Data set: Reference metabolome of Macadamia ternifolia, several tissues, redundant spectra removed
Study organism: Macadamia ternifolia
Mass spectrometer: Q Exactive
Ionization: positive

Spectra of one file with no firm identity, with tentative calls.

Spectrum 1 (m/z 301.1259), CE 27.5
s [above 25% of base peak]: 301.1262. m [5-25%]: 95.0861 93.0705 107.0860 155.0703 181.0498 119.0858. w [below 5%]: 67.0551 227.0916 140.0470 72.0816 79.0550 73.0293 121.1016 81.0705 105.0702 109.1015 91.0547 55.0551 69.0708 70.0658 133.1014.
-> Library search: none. Formula: undetermined. Low-mass fragments fit 133.1014 C10H13+, 121.1016 C9H13+, 119.0858 C9H11+, 109.1015 C8H13+, 107.0860 C8H11+, 105.0702 C8H9+, 95.0861 C7H11+, 93.0705 C7H9+, 91.0547 C7H7+, 81.0705 C6H9+, 70.0658 C4H8N+.

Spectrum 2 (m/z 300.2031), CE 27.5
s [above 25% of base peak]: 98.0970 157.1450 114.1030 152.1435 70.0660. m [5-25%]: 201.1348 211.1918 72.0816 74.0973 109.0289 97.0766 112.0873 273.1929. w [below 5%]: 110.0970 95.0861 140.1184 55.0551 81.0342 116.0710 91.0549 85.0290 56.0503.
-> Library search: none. Ranked ion formulas (unconfirmed): C13H26N5O3+, score 0.33. Low-mass fragments fit 157.1450 C7H17N4+, 152.1435 C10H18N+, 114.1030 C5H12N3+, 112.0873 C5H10N3+, 98.0970 C6H12N+, 97.0766 C5H9N2+.

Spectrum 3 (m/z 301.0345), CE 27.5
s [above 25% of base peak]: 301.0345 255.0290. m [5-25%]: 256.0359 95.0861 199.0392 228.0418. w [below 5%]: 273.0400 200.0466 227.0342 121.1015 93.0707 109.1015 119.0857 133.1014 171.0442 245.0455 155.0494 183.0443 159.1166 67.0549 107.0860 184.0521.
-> Likely formula C15H8O7 ([M+H]+, ion C15H9O7+).
Fragment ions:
- 301.0345 C15H9O7+ (precursor)
- 273.0400 C14H9O6+
- 245.0455 C13H9O5+
- 228.0418 C13H8O4+•
- 227.0342 C13H7O4+
- 199.0392 C12H7O3+
- 183.0443 C12H7O2+
- 171.0442 C11H7O2+
- 155.0494 C11H7O+
Candidates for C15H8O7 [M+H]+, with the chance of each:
- O=C1CC23C=CCC24c2c5c(c(oc2=O)C(=O)O5)C4OC3O1: 0.06
- Demethylwedelolactone, O=c1oc2cc(O)cc(O)c2c2oc3cc(O)c(O)cc3c12: 0.05
- none of these: 0.89
